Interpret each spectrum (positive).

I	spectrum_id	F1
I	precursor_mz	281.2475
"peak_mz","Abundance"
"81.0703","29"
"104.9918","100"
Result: Ion formula probably C18H33O2+. A better scan would help confirm this. Much of the strong signal is not assigned to this ion. The spectrum may be mixed. Observed at 2.7 min. Collision energy 30.

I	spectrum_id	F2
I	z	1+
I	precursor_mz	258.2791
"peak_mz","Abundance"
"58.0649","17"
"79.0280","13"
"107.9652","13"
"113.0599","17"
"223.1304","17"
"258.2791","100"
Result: Ion formula probably C16H36NO+. Observed at 2.7 min. Collision energy 30.

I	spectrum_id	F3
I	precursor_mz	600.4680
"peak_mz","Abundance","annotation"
"71.0856","55","C5H11+"
"89.0599","100","C4H9O2+"
"119.0854","71","C9H11+"
"133.0858","94","C6H13O3+"
"500.4038","36",""
Result: Tentatively Polidocanol, CCCCCCCCCCCCOCCOCCOCCOCCOCCOCCOCCOCCOCCO or a related isomer (C30H62O10, [M+NH4]+). Class: Organooxygen compounds. (p = 0.67). Observed at 2.7 min. Collision energy 30.
Candidates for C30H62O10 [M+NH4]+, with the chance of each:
  Polidocanol, CCCCCCCCCCCCOCCOCCOCCOCCOCCOCCOCCOCCOCCO, p=0.32
  CCCCCCCOCCOCCOCCOCCOCCOCCOCCOCCOCCOCCCCC, p=0.06
  something else, p=0.62

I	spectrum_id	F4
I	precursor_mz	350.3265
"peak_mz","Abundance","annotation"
"57.0698","35","C4H9+"
"86.0553","16",""
"98.9943","19",""
"131.0703","20","C6H11O3+"
"157.0858","20",""
"171.1381","100","C10H19O2+"
Result: C19H44NO4+; most likely C19H40O4 as [M+NH4]+. No structure assigned. Class: Organooxygen compounds. A better scan would help confirm this. (p = 0.82) The spectrum may be mixed. Observed at 2.7 min. Collision energy 30.
Candidates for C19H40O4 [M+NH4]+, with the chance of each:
  2-[2-(2-tridecoxyethoxy)ethoxy]ethanol, CCCCCCCCCCCCCOCCOCCOCCO, p=0.39
  2-[2-[2-(11-methyldodecoxy)ethoxy]ethoxy]ethanol, CC(C)CCCCCCCCCCOCCOCCOCCO, p=0.03
  something else, p=0.58

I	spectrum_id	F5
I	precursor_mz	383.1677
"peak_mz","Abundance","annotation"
"70.9060","85",""
"85.1002","93","C6H13+"
"123.0416","100","C5H8NaO2+"
"216.1685","87",""
Result: C17H28NaO8+; most likely C17H28O8 as [M+Na]+. No structure assigned. Another ion of the same compound would help confirm this. (p = 0.86) The spectrum may be mixed. Observed at 2.7 min. Collision energy 30.

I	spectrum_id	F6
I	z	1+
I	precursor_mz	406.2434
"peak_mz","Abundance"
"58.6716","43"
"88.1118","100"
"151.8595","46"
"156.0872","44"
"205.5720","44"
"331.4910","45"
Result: Ion formula probably C19H36NO8+. A better scan would help confirm this. Much of the strong signal is not assigned to this ion. Observed at 2.7 min. Collision energy 30.

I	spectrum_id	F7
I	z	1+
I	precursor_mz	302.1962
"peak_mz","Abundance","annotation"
"57.0281","53",""
"95.0996","55",""
"99.0440","100","C5H7O2+"
"123.0804","84","C8H11O+"
"284.2958","54",""
Result: Ion formula probably C15H28NO5+. (p = 0.87). Observed at 2.7 min. Collision energy 30.

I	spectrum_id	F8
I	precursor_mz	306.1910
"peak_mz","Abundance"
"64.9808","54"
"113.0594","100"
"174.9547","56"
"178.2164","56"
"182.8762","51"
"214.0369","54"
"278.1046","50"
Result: Ion formula probably C14H28NO6+. A better scan would help confirm this. The spectrum may be mixed. Observed at 2.7 min. Collision energy 30.

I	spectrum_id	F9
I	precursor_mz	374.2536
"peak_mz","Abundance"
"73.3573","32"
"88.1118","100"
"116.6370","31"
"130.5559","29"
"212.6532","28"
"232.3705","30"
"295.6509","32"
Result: Ion formula probably C19H36NO6+. A better scan would help confirm this. Much of the strong signal is not assigned to this ion. The spectrum may be mixed. Observed at 2.7 min. Collision energy 30.

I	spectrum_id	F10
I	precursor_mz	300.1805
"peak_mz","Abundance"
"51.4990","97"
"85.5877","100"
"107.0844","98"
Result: Ion formula probably C15H26NO5+. Another ion of the same compound would help confirm this. Much of the strong signal is not assigned to this ion. Observed at 2.7 min. Collision energy 30.

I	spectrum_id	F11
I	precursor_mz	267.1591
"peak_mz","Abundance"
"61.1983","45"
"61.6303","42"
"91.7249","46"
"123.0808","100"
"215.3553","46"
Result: Composition C15H23O4+; not identified further. A better scan would help confirm this. The spectrum may be mixed. Observed at 2.7 min. Collision energy 30.

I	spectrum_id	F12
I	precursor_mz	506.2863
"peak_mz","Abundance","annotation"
"81.0696","6","C6H9+"
"88.1121","9","C5H14N+"
"97.0646","8","C6H9O+"
"109.1007","6","C8H13+"
"311.1689","5",""
"365.2680","100","C22H37O4+"
"366.2695","10",""
Result: Ion formula probably C24H45NO8P+. (p = 0.65). Observed at 2.7 min. Collision energy 30.

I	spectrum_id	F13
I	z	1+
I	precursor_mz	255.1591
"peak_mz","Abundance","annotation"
"66.0058","53",""
"80.9098","60",""
"97.0645","63","C6H9O+"
"103.1371","56",""
"109.1010","60","C8H13+"
"111.0440","100","C6H7O2+"
"153.0923","57",""
"191.1067","67","C12H15O2+ loss of C2H8O2"
"237.1826","56",""
Result: Ion formula probably C14H23O4+. A better scan would help confirm this. (p = 0.86) The spectrum may be mixed. Observed at 2.7 min. Collision energy 30.

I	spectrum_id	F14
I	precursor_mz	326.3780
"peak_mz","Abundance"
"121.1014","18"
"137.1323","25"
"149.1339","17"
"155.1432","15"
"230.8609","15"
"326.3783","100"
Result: Ion formula probably C22H48N+. The spectrum may be mixed. Observed at 2.7 min. Collision energy 30.

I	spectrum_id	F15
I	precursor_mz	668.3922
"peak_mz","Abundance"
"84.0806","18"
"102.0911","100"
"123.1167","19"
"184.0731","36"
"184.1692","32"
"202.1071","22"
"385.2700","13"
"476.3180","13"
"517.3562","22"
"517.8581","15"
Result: Low-mass fragments fit 123.1167 C9H15+, 102.0911 C5H12NO+, 84.0806 C5H10N+. The spectrum may be mixed. Observed at 2.7 min. Collision energy 30.

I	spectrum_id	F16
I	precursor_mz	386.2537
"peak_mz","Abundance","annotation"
"88.1120","100","C5H14N+"
"97.0652","30","C6H9O+"
"116.0514","24",""
"179.1067","29","C11H15O2+"
Result: Ion formula probably C20H36NO6+. (p = 0.89) The spectrum may be mixed. Observed at 2.7 min. Collision energy 30.

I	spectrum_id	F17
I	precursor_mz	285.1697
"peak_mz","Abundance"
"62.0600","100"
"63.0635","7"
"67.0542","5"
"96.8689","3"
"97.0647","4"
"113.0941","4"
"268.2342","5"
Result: Ion formula probably C15H25O5+. A better scan would help confirm this. Much of the strong signal is not assigned to this ion. The spectrum may be mixed. Observed at 2.7 min. Collision energy 30.

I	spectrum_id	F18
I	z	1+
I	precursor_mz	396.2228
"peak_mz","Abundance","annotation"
"88.1118","100","C5H14N+"
"237.2272","51",""
Result: Ion formula probably C17H34NO9+. Another ion of the same compound would help confirm this. (p = 0.79). Observed at 2.7 min. Collision energy 30.

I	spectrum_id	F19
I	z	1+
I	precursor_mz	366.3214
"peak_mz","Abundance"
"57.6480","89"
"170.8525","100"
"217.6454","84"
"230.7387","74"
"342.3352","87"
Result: Ion formula probably C19H44NO5+. A better scan would help confirm this. Much of the strong signal is not assigned to this ion. The spectrum may be mixed. Observed at 2.7 min. Collision energy 30.

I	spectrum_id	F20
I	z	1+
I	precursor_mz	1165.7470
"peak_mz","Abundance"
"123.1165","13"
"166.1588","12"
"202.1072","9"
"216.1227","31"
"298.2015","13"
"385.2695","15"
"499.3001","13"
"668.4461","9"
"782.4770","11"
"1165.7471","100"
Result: Low-mass fragments fit 166.1588 C11H20N+, 123.1165 C9H15+. Observed at 2.7 min. Collision energy 30.

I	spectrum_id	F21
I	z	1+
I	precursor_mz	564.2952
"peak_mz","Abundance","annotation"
"88.1121","11",""
"97.0647","5","C6H9O+"
"111.0441","6","C6H7O2+"
"115.0759","7","C6H11O2+"
"119.0853","100","C9H11+"
"120.0424","4",""
"129.0551","7","C6H9O3+"
"133.0651","16","C9H9O+"
"177.9775","4",""
"178.9214","5",""
Result: Ion formula probably C33H42NO7+. (p = 0.60). Observed at 2.7 min. Collision energy 30.

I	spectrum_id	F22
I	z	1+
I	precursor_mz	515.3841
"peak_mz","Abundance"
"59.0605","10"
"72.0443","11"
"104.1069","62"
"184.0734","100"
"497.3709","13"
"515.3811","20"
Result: Low-mass fragments fit 104.1069 C5H14NO+, 72.0443 C3H6NO+, 59.0605 C2H7N2+. Observed at 2.7 min. Collision energy 30.

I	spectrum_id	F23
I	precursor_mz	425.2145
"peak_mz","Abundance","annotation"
"71.0855","66","C5H11+"
"89.0594","92","C4H9O2+"
"133.0863","100","C6H13O3+"
"161.0395","77",""
"177.9316","66",""
"316.2709","72",""
Result: Ion formula probably C20H34NaO8+. Another ion of the same compound would help confirm this. (p = 0.79) The spectrum may be mixed. Observed at 2.7 min. Collision energy 30.

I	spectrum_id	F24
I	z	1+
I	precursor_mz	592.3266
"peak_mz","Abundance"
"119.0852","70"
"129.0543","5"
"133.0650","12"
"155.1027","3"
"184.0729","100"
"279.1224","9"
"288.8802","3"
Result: Formula candidates: C35H46NO7+ (score 0.83, explains 88%). Top candidate: [M+H]+ of C35H45NO7. Assuming C35H46NO7+: main product ions: 279.1224 C15H19O5+, 133.0650 C9H9O+, 129.0543 C6H9O3+, 119.0852 C9H11+. Observed at 2.7 min. Collision energy 30.

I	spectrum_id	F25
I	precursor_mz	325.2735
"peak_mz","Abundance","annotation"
"69.0701","39","C5H9+"
"81.0693","44","C6H9+"
"85.8792","30",""
"95.0856","34","C7H11+"
"121.1009","49","C9H13+"
"123.0803","57","C8H11O+"
"123.1164","31","C9H15+"
"135.1178","45",""
"171.2220","28",""
"325.2745","100","C20H37O3+ (precursor)"
Result: Ion formula probably C20H37O3+. (p = 0.86) The spectrum may be mixed. Observed at 2.7 min. Collision energy 30.
Candidates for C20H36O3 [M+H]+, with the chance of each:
  CC(CCC1C(C)(O)CCC2C(C)(C)CCCC21C)CC(=O)O, p=0.08
  CC(=CCO)CCC1C(C)(O)CCC2C(C)(C)C(O)CCC12C, p=0.03
  CC(CCC1(C)C(C)CCC2(C)C1CCCC2(C)O)CC(=O)O, p=0.03
  something else, p=0.86

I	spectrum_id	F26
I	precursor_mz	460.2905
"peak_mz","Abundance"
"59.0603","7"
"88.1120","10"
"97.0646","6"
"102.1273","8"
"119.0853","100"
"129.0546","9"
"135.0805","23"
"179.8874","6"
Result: Formula candidates: C23H42NO8+ (score 0.90, explains 84%). Assuming C23H42NO8+: peaks explained: 135.0805 C9H11O+, 129.0546 C6H9O3+, 119.0853 C9H11+, 97.0646 C6H9O+. The spectrum may be mixed. Observed at 2.7 min. Collision energy 30.

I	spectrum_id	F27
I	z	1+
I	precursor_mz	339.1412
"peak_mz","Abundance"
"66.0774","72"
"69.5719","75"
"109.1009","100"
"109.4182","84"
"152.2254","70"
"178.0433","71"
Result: Composition C15H24NaO7+; not identified further. Another ion of the same compound would help confirm this. Much of the strong signal is not assigned to this ion. The spectrum may be mixed. Observed at 2.7 min. Collision energy 30.

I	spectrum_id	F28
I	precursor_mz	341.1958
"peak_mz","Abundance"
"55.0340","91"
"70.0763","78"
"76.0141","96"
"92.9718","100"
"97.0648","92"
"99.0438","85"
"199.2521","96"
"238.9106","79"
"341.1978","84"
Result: Ion formula probably C18H29O6+. A better scan would help confirm this. The spectrum may be mixed. Observed at 2.7 min. Collision energy 30.

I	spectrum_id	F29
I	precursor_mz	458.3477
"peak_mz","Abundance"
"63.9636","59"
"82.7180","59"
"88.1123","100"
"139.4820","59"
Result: Ion formula probably C25H48NO6+. A better scan would help confirm this. Much of the strong signal is not assigned to this ion. The spectrum may be mixed. Observed at 2.8 min. Collision energy 30.

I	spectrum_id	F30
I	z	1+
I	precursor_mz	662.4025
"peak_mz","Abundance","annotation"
"86.0963","3",""
"184.0732","100","C5H15NO4P+"
"662.4072","6","C33H61NO10P+ (precursor)"
Result: C33H61NO10P+; most likely C33H60NO10P as [M+H]+. No structure assigned. Class: Glycerophospholipids. (p = 0.90). Observed at 2.8 min. Collision energy 30.

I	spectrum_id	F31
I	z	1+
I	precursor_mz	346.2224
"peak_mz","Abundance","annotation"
"62.0600","100","C2H8NO+"
"70.7646","67",""
"81.0697","86","C6H9+"
"88.1121","99","C5H14N+"
"89.5444","57",""
Result: Ion formula probably C17H32NO6+. (p = 0.90). Observed at 2.8 min. Collision energy 30.

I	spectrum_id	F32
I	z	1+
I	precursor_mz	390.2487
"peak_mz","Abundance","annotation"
"55.8914","41",""
"88.1121","100","C5H14N+"
"97.0653","44","C6H9O+"
"102.0913","68","C5H12NO+"
"123.1164","66","C9H15+"
"149.0235","76","C8H5O3+"
"169.1609","36",""
"193.1378","45",""
"202.1071","45","C9H16NO4+"
"246.2098","34",""
Result: Ion formula probably C19H36NO7+. A better scan would help confirm this. (p = 0.82) The spectrum may be mixed. Observed at 2.8 min. Collision energy 30.

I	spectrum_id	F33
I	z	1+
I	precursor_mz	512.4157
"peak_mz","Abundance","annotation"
"57.0698","28","C4H9+"
"71.0855","38","C5H11+"
"85.1012","50","C6H13+"
"89.0597","100","C4H9O2+"
"123.8548","23",""
"133.0861","80","C6H13O3+"
"177.1124","23","C8H17O4+"
"327.2034","24",""
"364.0026","21",""
Result: Tentatively Dodecylheptaglycol, CCCCCCCCCCCCOCCOCCOCCOCCOCCOCCOCCO or a related isomer (C26H54O8, [M+NH4]+). Class: Organooxygen compounds. (p = 0.51). Observed at 2.8 min. Collision energy 30.
Candidates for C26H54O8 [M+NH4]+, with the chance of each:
  Dodecylheptaglycol, CCCCCCCCCCCCOCCOCCOCCOCCOCCOCCOCCO, p=0.51
  something else, p=0.49

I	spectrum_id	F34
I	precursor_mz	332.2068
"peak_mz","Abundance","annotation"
"88.1115","87","C5H14N+"
"97.8024","55",""
"101.0596","81","C5H9O2+"
"116.7126","55",""
"128.2600","53",""
"169.0857","100","C9H13O3+"
"279.6651","59",""
Result: Ion formula probably C16H30NO6+. A better scan would help confirm this. (p = 0.89). Observed at 2.8 min. Collision energy 30.

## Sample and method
Species: Caenorhabditis elegans
MS platform: Thermo Orbitrap ID-X Tribrid
Material: whole worms (day 1 adults)
Method: positive mode lipidomics, C18
Time: day 1 adult
Genotype: osm-8(dr170) mutant
Medium: NGM plates with OP50, 51 mM NaCl
This injection: sample source: C.Elegans tissue
Title: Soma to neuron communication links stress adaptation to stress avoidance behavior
